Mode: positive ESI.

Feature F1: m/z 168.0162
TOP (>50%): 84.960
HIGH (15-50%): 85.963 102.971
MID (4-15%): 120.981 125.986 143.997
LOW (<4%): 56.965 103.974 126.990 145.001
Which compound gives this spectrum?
Reads as inorganic or metal-containing ion. Elutes at 5.1 min.

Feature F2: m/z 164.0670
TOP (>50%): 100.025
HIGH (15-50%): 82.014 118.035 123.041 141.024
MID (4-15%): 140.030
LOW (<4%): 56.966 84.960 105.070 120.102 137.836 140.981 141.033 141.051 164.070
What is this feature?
Likely magnesium adduct ion: MgC6H10N3O+. Elutes at 5.0 min.

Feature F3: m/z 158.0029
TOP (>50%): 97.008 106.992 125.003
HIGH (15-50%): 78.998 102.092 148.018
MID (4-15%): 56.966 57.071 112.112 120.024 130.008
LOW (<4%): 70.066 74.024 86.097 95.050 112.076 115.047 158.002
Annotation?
Losses from the precursor: CO to 130.008. Elutes at 5.0 min.

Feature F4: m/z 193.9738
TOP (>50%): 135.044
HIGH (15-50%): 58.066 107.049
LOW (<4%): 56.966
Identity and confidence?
Not annotated. Elutes at 5.1 min.

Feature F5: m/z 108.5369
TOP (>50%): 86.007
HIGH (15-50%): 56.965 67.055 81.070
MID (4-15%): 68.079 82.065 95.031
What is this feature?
No confident match or formula. Elutes at 5.0 min.

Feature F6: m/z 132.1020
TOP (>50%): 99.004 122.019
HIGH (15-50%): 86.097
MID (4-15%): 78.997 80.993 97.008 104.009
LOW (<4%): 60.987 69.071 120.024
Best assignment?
The ion is C6H14NO2+. Some main peaks are unassigned, so the spectrum may be mixed. Elutes at 5.1 min.

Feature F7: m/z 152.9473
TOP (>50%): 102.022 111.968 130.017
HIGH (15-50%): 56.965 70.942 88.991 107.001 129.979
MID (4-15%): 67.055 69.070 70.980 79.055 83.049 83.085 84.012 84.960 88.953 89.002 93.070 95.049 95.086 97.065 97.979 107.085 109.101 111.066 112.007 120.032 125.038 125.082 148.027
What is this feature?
Unassigned. Elutes at 5.1 min.

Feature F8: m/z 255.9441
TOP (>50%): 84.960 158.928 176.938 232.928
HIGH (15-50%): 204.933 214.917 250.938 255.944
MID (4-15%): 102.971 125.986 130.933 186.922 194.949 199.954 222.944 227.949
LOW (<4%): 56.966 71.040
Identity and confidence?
Reads as inorganic or metal-containing ion. Elutes at 5.0 min.

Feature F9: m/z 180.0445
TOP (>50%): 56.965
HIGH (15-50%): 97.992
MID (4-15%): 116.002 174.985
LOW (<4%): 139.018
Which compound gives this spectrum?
Likely calcium adduct ion: CaC6H10N3O+. Elutes at 5.1 min.

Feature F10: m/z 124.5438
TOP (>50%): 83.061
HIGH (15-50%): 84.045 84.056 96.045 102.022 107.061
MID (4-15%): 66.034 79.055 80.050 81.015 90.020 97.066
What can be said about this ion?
Unassigned. Elutes at 5.0 min.

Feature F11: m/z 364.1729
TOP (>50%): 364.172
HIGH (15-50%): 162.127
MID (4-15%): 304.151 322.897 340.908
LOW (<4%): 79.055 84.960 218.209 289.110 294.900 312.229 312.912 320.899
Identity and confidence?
Losses from the precursor: C2H4O2 to 304.151. By mass alone: 162.127 C11H16N+, 79.055 C6H7+. Elutes at 4.9 min.

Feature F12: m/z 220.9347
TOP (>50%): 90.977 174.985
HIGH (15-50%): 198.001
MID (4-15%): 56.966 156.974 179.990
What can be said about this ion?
Reads as inorganic or metal-containing ion. Elutes at 5.0 min.

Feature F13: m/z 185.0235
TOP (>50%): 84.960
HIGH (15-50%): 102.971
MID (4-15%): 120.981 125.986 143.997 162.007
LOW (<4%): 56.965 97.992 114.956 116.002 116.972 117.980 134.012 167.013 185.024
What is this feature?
Likely calcium adduct ion: CaC5H9N2O3+. Elutes at 5.0 min.

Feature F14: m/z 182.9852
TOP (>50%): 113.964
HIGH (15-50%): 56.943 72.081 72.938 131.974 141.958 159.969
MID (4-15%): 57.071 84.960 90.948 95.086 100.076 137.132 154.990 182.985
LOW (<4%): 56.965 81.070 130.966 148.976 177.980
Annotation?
Reads as inorganic or metal-containing ion. Elutes at 5.0 min.

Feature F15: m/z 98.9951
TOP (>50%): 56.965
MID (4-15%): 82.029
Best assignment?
Reads as inorganic or metal-containing ion. A better scan would help confirm this. Elutes at 5.1 min.

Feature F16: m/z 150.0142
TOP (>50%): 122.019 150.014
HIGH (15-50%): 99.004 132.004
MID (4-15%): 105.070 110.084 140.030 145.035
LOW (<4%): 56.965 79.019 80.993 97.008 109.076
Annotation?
Losses from the precursor: H2O to 132.004, CO to 122.019. Elutes at 5.0 min.

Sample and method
MS platform: Q Exactive Plus
Preparation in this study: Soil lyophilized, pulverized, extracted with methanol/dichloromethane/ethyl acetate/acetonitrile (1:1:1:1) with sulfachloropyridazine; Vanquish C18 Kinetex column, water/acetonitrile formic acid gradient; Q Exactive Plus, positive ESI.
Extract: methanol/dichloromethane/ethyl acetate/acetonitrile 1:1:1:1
State: MO
Setting: city: Blue Springs
Material: backyard soil
Method: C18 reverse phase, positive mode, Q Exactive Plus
Dataset: Universtiy of Oklahoma USA soils 2019
